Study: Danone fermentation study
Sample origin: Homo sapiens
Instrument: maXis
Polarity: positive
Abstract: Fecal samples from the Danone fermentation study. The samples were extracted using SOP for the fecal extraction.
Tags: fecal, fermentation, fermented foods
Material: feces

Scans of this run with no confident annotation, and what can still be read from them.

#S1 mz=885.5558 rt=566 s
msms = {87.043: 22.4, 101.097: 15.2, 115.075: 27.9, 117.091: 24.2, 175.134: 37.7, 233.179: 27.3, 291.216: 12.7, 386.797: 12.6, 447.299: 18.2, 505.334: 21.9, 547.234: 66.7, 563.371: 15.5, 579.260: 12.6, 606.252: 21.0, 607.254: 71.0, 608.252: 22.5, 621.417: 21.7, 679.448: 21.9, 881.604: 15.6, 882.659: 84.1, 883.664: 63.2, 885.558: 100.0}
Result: Fragments with one fitting formula: 117.091 C6H13O2+, 101.097 C6H13O+, 87.043 C4H7O2+.

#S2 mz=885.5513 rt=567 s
msms = {87.044: (27.2, "C4H7O2+"), 99.080: (14.6, "C6H11O+"), 117.093: 24.6, 157.121: 11.9, 175.131: 16.4, 177.138: (11.1, "C11H17N2+"), 233.174: 12.6, 474.197: (19.6, "C34H24N3+"), 475.219: (12.5, "C35H27N2+"), 533.230: (12.9, "C35H33O5+"), 547.232: (93.6, "C33H31N4O4+"), 548.235: 34.0, 563.379: (11.2, "C30H51N4O6+"), 579.263: (19.8, "C34H35N4O5+"), 606.249: (19.2, "C35H34N4O6+•"), 607.251: 98.3, 608.259: (38.1, "C35H36N4O6+•"), 881.602: 14.2, 882.666: 48.4, 883.581: 16.2, 883.664: 27.5, 885.554: (100.0, "C55H73N4O6+ (precursor)")}
Result: Ion C55H73N4O6+, likely [M+H]+ of C55H72N4O6; structure open. Class: Tetrapyrroles and derivatives.
Candidates for C55H72N4O6 [M+H]+, with the chance of each: Pheophytin-b, C=Cc1c(C)c2cc3nc(c4c5[nH]c(cc6nc(cc1[nH]2)C(C=O)=C6CC)c(C)c5C(=O)C4C(=O)OC)C(CCC(=O)OCC=C(C)CCCC(C)CCCC(C)CCCC(C)C)C3C: 20%; C=CC1=C(C)c2cc3[nH]c(c4c5nc(cc6[nH]c(cc1n2)c(C=O)c6CC)C(C)=C5C(=O)C4C(=O)OC)C(CCC(=O)OCC=C(C)CCCC(C)CCCC(C)CCCC(C)C)C3C: 10%; C=CC1=C(C)C2=NC1=CC1=NC(=C(CC)C1=CO)C=c1[nH]c3c(c1C)C(=O)C(C(=O)OC)C=3C1=NC(=C2)C(C)C1CCC(=O)OCC=C(C)CCCC(C)CCCC(C)CCCC(C)C: 4%; C=Cc1c(C=O)c2cc3nc(c4c5[nH]c(cc6nc(cc1[nH]2)C(C)=C6CC)c(C)c5C(O)=C4C(=O)OC)C(CCC(=O)OCC=C(C)CCCC(C)CCCC(C)CCCC(C)C)C3C: 4%; CCC1=C(C)c2cc3[nH]c(cc4nc(c5c6[nH]c(cc1n2)c(C)c6C(O)=C5C(=O)OC)C(CCC(=O)OCC=C(C)CCCC(C)CCCC(C)CCCC(C)C)=C4C)c(C)c3C(C)=O: 4%; other: 58%

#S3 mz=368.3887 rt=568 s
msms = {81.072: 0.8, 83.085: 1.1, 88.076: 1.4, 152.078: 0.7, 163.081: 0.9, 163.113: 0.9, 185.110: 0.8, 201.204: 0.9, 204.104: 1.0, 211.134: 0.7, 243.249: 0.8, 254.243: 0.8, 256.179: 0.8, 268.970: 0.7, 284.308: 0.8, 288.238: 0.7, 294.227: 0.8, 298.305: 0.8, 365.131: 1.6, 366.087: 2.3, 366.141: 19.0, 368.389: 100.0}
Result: Fragments with one fitting formula: 88.076 C4H10NO+, 83.085 C6H11+.

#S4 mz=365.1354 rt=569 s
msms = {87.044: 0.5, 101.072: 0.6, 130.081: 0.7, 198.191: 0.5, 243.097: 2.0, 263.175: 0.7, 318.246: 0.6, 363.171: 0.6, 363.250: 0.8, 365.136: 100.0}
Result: Tentative composition C20H22NaO5+. This scan alone may not settle the call.

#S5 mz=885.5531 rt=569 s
msms = {87.044: (28.4, "C4H7O2+"), 117.090: (20.8, "C6H13O2+"), 203.130: (9.6, "C13H17NO+•"), 473.197: 9.8, 474.207: (10.7, "C32H28NO3+"), 475.209: (7.0, "C29H31O6+"), 505.332: 7.7, 519.242: (9.1, "C34H33NO4+•"), 533.223: 8.5, 547.232: (78.3, "C33H31N4O4+"), 548.240: (47.6, "C35H34NO5+"), 549.244: 12.5, 579.262: (18.3, "C34H35N4O5+"), 606.249: (24.2, "C35H34N4O6+•"), 607.255: (90.5, "C35H35N4O6+"), 608.257: 38.0, 609.268: (8.8, "C35H37N4O6+"), 881.588: 7.0, 882.663: 70.5, 883.586: 9.9, 883.662: 35.6, 885.555: (100.0, "C55H73N4O6+ (precursor)")}
Result: Ion C55H73N4O6+, likely [M+H]+ of C55H72N4O6; structure open. Class: Tetrapyrroles and derivatives.
Candidates for C55H72N4O6 [M+H]+, with the chance of each: Pheophytin-b, C=Cc1c(C)c2cc3nc(c4c5[nH]c(cc6nc(cc1[nH]2)C(C=O)=C6CC)c(C)c5C(=O)C4C(=O)OC)C(CCC(=O)OCC=C(C)CCCC(C)CCCC(C)CCCC(C)C)C3C: 30%; C=CC1=C(C)C2=NC1=CC1=NC(=CC3=NC4=C(C5=NC(=C2)C(C)C5CCC(=O)OCC=C(C)CCCC(C)CCCC(C)CCCC(C)C)C(O)(C(=O)OC)C(=O)C4=C3C)C(CC)=C1C: 4%; other: 66%

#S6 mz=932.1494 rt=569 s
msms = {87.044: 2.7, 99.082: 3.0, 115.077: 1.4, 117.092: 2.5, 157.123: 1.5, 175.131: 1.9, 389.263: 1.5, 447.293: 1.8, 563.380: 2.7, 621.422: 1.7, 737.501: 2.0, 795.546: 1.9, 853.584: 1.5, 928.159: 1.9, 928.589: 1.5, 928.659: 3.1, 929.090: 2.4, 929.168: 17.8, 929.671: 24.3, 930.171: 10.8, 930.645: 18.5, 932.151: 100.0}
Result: Fragments with one fitting formula: 157.123 C9H17O2+, 117.092 C6H13O2+, 87.044 C4H7O2+.

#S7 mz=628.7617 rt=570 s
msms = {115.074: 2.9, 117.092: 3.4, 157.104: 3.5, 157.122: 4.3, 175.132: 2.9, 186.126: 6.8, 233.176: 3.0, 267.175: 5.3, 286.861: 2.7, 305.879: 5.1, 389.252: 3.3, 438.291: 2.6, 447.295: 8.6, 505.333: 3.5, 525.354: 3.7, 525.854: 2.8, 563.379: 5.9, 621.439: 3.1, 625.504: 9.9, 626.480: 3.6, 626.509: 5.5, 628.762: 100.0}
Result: Reads as inorganic or metal-containing ion. This scan alone may not settle the call.

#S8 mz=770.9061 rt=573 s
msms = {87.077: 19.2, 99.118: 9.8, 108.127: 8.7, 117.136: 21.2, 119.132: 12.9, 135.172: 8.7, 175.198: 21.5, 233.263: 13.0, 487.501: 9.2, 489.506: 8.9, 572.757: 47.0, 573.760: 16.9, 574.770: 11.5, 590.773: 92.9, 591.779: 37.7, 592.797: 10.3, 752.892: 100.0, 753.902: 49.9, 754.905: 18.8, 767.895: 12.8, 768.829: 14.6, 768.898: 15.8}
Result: Precursor loses H2O to 752.892. Fragments with one fitting formula: 99.118 C7H15+.

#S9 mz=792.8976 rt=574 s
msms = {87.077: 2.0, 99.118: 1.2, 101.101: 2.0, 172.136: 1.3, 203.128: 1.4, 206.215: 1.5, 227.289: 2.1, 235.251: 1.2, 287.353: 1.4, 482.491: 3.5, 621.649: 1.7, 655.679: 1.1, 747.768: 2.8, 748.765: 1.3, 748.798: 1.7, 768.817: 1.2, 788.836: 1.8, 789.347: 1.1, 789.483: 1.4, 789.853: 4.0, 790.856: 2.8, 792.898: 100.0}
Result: Unassigned.

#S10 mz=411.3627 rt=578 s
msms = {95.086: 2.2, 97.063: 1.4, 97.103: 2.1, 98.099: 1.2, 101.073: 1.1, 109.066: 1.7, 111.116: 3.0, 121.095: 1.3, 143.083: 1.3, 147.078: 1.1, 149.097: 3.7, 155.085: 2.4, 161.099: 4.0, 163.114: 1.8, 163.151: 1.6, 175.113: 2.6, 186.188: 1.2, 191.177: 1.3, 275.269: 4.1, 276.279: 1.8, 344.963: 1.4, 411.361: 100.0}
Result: Tentative composition C29H47O+.

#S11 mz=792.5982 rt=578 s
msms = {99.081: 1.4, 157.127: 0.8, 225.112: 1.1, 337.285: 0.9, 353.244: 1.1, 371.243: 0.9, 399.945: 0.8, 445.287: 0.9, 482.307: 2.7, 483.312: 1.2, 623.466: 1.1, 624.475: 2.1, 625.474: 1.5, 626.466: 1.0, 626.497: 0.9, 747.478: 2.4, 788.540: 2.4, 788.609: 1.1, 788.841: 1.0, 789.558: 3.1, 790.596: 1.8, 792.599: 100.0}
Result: Tentative composition C44H83NNaO9+. Another ion of the same compound would help confirm this.

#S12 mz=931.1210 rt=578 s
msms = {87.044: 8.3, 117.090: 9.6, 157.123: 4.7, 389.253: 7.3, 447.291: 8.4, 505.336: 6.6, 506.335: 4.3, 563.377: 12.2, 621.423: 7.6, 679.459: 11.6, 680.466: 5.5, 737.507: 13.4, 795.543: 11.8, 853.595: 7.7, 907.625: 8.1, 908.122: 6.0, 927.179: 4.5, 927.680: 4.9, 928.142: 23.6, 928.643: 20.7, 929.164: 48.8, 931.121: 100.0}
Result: Fragments with one fitting formula: 157.123 C9H17O2+, 87.044 C4H7O2+.

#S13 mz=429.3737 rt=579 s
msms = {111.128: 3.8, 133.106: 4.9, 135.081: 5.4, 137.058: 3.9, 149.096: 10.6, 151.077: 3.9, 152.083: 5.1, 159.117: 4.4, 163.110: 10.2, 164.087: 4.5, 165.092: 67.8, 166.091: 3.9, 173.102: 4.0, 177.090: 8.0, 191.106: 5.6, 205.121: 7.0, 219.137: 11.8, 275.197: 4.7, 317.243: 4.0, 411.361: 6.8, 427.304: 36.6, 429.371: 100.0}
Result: Ion formula C29H49O2+; adduct and structure open.

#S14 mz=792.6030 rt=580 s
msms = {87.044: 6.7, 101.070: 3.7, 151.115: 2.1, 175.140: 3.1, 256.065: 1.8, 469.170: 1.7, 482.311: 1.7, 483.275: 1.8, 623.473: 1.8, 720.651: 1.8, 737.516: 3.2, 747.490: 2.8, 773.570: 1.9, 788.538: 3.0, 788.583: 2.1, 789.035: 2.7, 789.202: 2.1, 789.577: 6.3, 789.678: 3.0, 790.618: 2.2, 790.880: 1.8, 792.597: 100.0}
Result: Fragments with one fitting formula: 87.044 C4H7O2+.

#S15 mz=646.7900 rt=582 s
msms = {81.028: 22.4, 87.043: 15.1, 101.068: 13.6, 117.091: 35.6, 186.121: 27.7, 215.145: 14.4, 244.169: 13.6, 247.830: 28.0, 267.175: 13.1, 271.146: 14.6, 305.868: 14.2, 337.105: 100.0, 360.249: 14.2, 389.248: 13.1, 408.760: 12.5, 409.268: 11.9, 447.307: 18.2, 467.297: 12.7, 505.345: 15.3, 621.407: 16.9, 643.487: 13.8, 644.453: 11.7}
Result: Fragments with one fitting formula: 117.091 C6H13O2+, 87.043 C4H7O2+.

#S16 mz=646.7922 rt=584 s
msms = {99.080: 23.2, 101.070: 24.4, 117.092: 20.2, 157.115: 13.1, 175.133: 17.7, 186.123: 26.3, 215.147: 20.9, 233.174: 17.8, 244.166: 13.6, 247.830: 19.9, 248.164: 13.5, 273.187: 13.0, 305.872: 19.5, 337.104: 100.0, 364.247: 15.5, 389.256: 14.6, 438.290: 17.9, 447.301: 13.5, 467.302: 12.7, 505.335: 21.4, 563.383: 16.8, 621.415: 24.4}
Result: Fragments with one fitting formula: 101.070 C4H9N2O+.

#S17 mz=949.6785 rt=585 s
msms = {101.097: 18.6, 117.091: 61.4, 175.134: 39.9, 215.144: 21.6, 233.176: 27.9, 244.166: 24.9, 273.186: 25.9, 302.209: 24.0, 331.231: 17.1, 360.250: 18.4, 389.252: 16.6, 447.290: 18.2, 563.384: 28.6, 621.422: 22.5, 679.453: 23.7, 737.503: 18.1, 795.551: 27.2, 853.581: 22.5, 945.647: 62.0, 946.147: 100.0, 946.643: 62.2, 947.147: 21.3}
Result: Fragments with one fitting formula: 101.097 C6H13O+.

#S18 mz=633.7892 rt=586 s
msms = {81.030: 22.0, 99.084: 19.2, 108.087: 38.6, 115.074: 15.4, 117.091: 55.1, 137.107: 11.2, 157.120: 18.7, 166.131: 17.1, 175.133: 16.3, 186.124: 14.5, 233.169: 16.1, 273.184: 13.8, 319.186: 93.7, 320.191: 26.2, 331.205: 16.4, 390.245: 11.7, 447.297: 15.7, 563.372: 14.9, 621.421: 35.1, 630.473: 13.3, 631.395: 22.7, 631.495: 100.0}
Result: Fragments with one fitting formula: 137.107 C8H13N2+, 117.091 C6H13O2+.

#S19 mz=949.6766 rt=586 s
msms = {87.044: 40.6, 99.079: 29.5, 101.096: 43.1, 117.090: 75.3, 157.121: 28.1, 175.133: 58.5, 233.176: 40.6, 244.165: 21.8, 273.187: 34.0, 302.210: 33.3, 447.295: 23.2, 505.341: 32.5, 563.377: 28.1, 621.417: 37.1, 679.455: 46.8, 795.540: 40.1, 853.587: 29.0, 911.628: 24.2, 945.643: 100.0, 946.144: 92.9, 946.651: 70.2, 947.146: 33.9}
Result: Fragments with one fitting formula: 101.096 C6H13O+, 87.044 C4H7O2+.

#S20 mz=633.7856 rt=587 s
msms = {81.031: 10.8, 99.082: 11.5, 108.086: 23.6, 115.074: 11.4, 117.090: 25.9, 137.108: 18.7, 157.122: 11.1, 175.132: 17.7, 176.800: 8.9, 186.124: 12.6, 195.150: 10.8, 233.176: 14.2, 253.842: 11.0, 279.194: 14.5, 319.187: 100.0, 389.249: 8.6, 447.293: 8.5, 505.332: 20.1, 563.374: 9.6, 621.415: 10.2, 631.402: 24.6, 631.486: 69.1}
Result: Fragments with one fitting formula: 157.122 C9H17O2+, 137.108 C8H13N2+.

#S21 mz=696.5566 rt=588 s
msms = {95.085: (4.8, "C7H11+"), 135.118: 8.4, 149.133: (8.6, "C11H17+"), 177.124: 6.6, 213.161: 4.5, 229.196: (5.3, "C17H25+"), 294.212: 6.3, 310.945: 4.6, 323.273: (18.4, "C24H35+"), 341.285: (14.9, "C24H37O+"), 342.285: 6.9, 351.203: 5.3, 385.234: 11.3, 401.232: (5.0, "C24H33O5+"), 413.269: (16.1, "C26H37O4+"), 416.316: (100.0, "C26H42NO3+"), 417.315: 42.4, 418.321: 5.3, 419.255: 6.2, 466.293: 4.5, 692.655: 4.9, 693.478: 11.0}
Result: Tentatively CCCCCC=CCC=CCCCCCCCC(=O)OC1CCC2(C)C(CCC3C2CCC2(C)C(C(C)CCC(=O)NCC(=O)O)CCC32)C1 or a related isomer (C44H73NO5, [M+H]+). Class: Steroids and steroid derivatives.
Candidates for C44H73NO5 [M+H]+, with the chance of each: CCCCCC=CCC=CCCCCCCCC(=O)OC1CCC2(C)C(CCC3C2CCC2(C)C(C(C)CCC(=O)NCC(=O)O)CCC32)C1: 65%; other: 35%

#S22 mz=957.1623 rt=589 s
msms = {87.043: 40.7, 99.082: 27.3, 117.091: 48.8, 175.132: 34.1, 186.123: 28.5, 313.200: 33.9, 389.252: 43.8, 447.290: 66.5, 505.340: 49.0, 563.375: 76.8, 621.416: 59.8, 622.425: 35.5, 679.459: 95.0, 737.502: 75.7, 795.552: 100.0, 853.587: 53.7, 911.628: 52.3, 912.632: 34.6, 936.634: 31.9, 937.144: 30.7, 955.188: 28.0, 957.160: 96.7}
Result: Fragments with one fitting formula: 117.091 C6H13O2+, 87.043 C4H7O2+.
